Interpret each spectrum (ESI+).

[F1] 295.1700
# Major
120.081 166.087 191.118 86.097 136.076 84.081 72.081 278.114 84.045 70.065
Small ions: 120.081 C8H10N+, 86.097 C5H12N+, 84.081 C5H10N+, 84.045 C4H6NO+, 72.081 C4H10N+, 70.065 C4H8N+. It comes off at 95 s.

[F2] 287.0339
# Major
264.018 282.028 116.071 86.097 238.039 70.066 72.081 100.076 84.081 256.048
Small ions: 86.097 C5H12N+, 84.081 C5H10N+, 72.081 C4H10N+, 70.066 C4H8N+. It comes off at 98 s.

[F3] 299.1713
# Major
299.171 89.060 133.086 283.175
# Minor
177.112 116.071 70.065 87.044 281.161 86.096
Formula candidates: C13H23N4O4+ (score 0.76, explains 94%). If right, neutral C13H22N4O4, [M+H]+. Under C13H23N4O4+: assigned ions: 281.161 C13H21N4O3+, 133.086 C6H13O3+, 116.071 C5H10NO2+, 89.060 C4H9O2+, 87.044 C4H7O2+, 86.096 C5H12N+, 70.065 C4H8N+. It comes off at 99 s.

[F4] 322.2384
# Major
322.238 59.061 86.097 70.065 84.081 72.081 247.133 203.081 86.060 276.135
Ion formula probably C19H32NO3+. Confidence 0.53. It comes off at 106 s.
Peak assignments: 322.238: C19H32NO3+ (precursor) | 86.097: C5H12N+ | 86.060: C4H8NO+ | 84.081: C5H10N+ | 72.081: C4H10N+ | 70.065: C4H8N+
Chance of each structure for C19H31NO3 [M+H]+: 8% CCN(CC)CC1C(=O)OC2C1CCC(C)=CCCC1(C)OC21 | 3% CC1=CCCC2(C)OC2C2OC(=O)C(CN(C)C(C)C)C2CC1 | 89% none of these

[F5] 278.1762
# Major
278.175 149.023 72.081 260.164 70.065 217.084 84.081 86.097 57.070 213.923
Ion formula probably C16H24NO3+. Confidence 0.57. It comes off at 107 s.
Peak assignments: 278.175: C16H24NO3+ (precursor) | 260.164: C16H22NO2+ (loss of H2O) | 149.023: C8H5O3+ | 86.097: C5H12N+ | 84.081: C5H10N+ | 72.081: C4H10N+ | 70.065: C4H8N+ | 57.070: C4H9+

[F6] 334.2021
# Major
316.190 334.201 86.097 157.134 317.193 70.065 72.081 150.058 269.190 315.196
Tentatively Drotebanol, COc1ccc2c(c1OC)C13CCN(C)C(C2)C1(O)CCC(O)C3 (C19H27NO4, [M+H]+). Class: Phenanthrenes and derivatives. Confidence 0.69. It comes off at 111 s.
Peak assignments: 334.201: C19H28NO4+ (precursor) | 316.190: C19H26NO3+ (loss of H2O) | 86.097: C5H12N+ | 72.081: C4H10N+ | 70.065: C4H8N+
Chance of each structure for C19H27NO4 [M+H]+: 69% Drotebanol, COc1ccc2c(c1OC)C13CCN(C)C(C2)C1(O)CCC(O)C3 | 31% none of these

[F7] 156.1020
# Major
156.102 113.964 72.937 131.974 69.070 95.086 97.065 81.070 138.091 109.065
The ion is C8H14NO2+. It comes off at 116 s.

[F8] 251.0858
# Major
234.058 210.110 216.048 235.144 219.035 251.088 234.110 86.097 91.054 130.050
Ion formula probably C12H15N2O2S+. A better scan would help confirm this. Confidence 0.69. It comes off at 116 s.
Peak assignments: 251.088: C12H15N2O2S+ (precursor) | 234.058: C12H12NO2S+ (loss of NH3) | 219.035: C11H9NO2S+• | 216.048: C12H10NOS+ (loss of H2O + NH3) | 91.054: C7H7+

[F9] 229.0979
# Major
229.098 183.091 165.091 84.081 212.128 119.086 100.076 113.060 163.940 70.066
Ion formula probably C13H13N2O2+. A better scan would help confirm this. It comes off at 116 s.

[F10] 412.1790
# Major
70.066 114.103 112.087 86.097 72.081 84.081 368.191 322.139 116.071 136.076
Neutral losses: CO2 to 368.191. Small ions: 116.071 C5H10NO2+, 86.097 C5H12N+, 84.081 C5H10N+, 72.081 C4H10N+, 70.066 C4H8N+. It comes off at 118 s.

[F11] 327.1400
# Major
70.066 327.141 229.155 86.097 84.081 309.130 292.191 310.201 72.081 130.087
Formula candidates: C11H23N2O9+ (score 0.51, explains 73%). If right, neutral C11H22N2O9, [M+H]+. Under C11H23N2O9+: assigned ions: 309.130 C11H21N2O8+, 130.087 C6H12NO2+, 86.097 C5H12N+, 84.081 C5H10N+, 72.081 C4H10N+, 70.066 C4H8N+. Neutral losses: H2O to 309.130. It comes off at 118 s.

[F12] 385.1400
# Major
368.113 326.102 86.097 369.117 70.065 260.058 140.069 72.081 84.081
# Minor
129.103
Formula candidates: C15H26N2NaO6S+ (score 0.46, explains 88%); C18H23ClN4NaO2+ (score 0.18, explains 90%). Neutral losses: NH3 to 368.113. Small ions: 86.097 C5H12N+, 84.081 C5H10N+, 72.081 C4H10N+, 70.065 C4H8N+. It comes off at 118 s.

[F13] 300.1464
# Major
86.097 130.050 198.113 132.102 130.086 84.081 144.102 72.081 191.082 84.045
Small ions: 130.050 C5H8NO3+, 86.097 C5H12N+, 84.081 C5H10N+, 84.045 C4H6NO+, 72.081 C4H10N+. It comes off at 119 s.

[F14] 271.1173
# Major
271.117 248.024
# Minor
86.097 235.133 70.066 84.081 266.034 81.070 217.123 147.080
Small ions: 86.097 C5H12N+, 84.081 C5H10N+, 81.070 C6H9+, 70.066 C4H8N+. It comes off at 121 s.

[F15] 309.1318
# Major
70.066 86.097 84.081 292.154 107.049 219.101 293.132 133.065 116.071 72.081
Small ions: 116.071 C5H10NO2+, 86.097 C5H12N+, 84.081 C5H10N+, 72.081 C4H10N+, 70.066 C4H8N+. It comes off at 124 s.

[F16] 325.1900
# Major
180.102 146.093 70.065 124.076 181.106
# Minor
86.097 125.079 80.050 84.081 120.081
Formula candidates: C12H29N4O4S+ (score 0.08, explains 87%). Small ions: 120.081 C8H10N+, 86.097 C5H12N+, 84.081 C5H10N+, 80.050 C5H6N+, 70.065 C4H8N+. It comes off at 125 s.

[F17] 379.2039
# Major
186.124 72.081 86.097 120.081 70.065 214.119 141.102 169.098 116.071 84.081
Formula candidates: C20H31N2O3S+ (score 0.13, explains 94%). Small ions: 120.081 C8H10N+, 116.071 C5H10NO2+, 86.097 C5H12N+, 84.081 C5H10N+, 72.081 C4H10N+, 70.065 C4H8N+. It comes off at 126 s.

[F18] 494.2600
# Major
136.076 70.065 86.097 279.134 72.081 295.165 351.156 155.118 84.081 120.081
Small ions: 120.081 C8H10N+, 86.097 C5H12N+, 84.081 C5H10N+, 72.081 C4H10N+, 70.065 C4H8N+. It comes off at 127 s.

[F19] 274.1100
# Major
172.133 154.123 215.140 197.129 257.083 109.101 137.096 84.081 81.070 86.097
Neutral losses: NH3 to 257.083. Small ions: 109.101 C8H13+, 86.097 C5H12N+, 84.081 C5H10N+, 81.070 C6H9+. It comes off at 128 s.

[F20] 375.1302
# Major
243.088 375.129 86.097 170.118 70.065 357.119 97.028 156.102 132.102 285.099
Ion formula probably C17H19N4O6+. Confidence 0.56. It comes off at 129 s.
Peak assignments: 375.129: C17H19N4O6+ (precursor) | 357.119: C17H17N4O5+ (loss of H2O) | 285.099: C14H13N4O3+ (loss of C3H6O3) | 243.088: C12H11N4O2+ | 156.102: C8H14NO2+ | 97.028: C5H5O2+ | 86.097: C5H12N+ | 70.065: C4H8N+
Chance of each structure for C17H18N4O6 [M+H]+: 26% Vitamin B2 aldehyde, Cc1cc2nc3c(=O)[nH]c(=O)nc-3n(CC(O)C(O)C(O)C=O)c2cc1C | 4% Cc1cc2nc3c(=O)[nH]c(=O)nc-3n(CC3OC(O)C(O)C3O)c2cc1C | 70% none of these

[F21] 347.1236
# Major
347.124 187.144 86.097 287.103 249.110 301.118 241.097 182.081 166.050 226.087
Ion formula probably C17H19N2O6+. Confidence 0.78. It comes off at 132 s.
Peak assignments: 347.124: C17H19N2O6+ (precursor) | 301.118: C16H17N2O4+ (loss of CH2O2) | 287.103: C15H15N2O4+ (loss of C2H4O2) | 241.097: C14H13N2O2+ | 226.087: C14H12NO2+ | 182.081: C9H12NO3+ | 166.050: C8H8NO3+ | 86.097: C5H12N+

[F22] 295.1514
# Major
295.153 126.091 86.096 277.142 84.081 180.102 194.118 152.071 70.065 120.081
Neutral losses: H2O to 277.142. Small ions: 120.081 C8H10N+, 86.096 C5H12N+, 84.081 C5H10N+, 70.065 C4H8N+. It comes off at 133 s.

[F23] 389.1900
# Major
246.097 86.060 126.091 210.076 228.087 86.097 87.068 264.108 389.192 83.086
Small ions: 86.097 C5H12N+, 86.060 C4H8NO+, 83.086 C6H11+. It comes off at 134 s.

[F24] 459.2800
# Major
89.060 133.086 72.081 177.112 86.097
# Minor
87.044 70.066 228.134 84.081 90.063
Small ions: 89.060 C4H9O2+, 87.044 C4H7O2+, 86.097 C5H12N+, 72.081 C4H10N+, 70.066 C4H8N+. It comes off at 134 s.

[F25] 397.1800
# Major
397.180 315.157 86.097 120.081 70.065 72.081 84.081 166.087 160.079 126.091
Formula candidates: C15H29N2O10+ (score 0.10, explains 88%); C19H29N2O5S+ (score 0.09, explains 96%). Small ions: 120.081 C8H10N+, 86.097 C5H12N+, 84.081 C5H10N+, 72.081 C4H10N+, 70.065 C4H8N+. It comes off at 137 s.

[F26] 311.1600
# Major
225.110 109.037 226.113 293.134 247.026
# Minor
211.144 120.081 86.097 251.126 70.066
Small ions: 120.081 C8H10N+, 86.097 C5H12N+, 70.066 C4H8N+. It comes off at 137 s.

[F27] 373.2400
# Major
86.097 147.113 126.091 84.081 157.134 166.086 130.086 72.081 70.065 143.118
Small ions: 86.097 C5H12N+, 84.081 C5H10N+, 72.081 C4H10N+, 70.065 C4H8N+. It comes off at 139 s.

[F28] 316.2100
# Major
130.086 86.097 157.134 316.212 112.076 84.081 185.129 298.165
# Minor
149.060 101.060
Ion formula probably C16H30NO5+. The call may need more than this one scan. Confidence 0.69. It comes off at 140 s.
Peak assignments: 316.212: C16H30NO5+ (precursor) | 149.060: C9H9O2+ | 130.086: C6H12NO2+ | 112.076: C6H10NO+ | 101.060: C5H9O2+ | 86.097: C5H12N+ | 84.081: C5H10N+
Chance of each structure for C16H29NO5 [M+H]+: 31% COC(=O)CCC(=O)OCCN1C(C)(C)CC(O)CC1(C)C | 4% C=C(CC(=O)OC)OOCCN1C(C)(C)CC(O)CC1(C)C | 65% none of these

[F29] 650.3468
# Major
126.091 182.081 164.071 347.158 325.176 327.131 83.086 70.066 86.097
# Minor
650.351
Ion C28H49N7NaO9+, likely [M+Na]+ of C28H49N7O9; structure open. Class: Polypeptides. This ion alone may not settle the call. Confidence 0.89. It comes off at 143 s.
Peak assignments: 650.351: C28H49N7NaO9+ (precursor) | 182.081: C9H12NO3+ | 164.071: C9H10NO2+ | 126.091: C7H12NO+ | 86.097: C5H12N+ | 83.086: C6H11+ | 70.066: C4H8N+

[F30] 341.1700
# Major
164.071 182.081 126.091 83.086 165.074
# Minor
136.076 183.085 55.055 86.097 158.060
Small ions: 86.097 C5H12N+, 83.086 C6H11+, 55.055 C4H7+. It comes off at 145 s.

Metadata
Sample origin: Rattus norvegicus
Instrument: Q Exactive
Study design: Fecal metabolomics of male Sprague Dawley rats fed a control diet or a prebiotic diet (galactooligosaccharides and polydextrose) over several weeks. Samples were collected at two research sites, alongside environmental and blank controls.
Material: feces
Title: ONR RatStudy
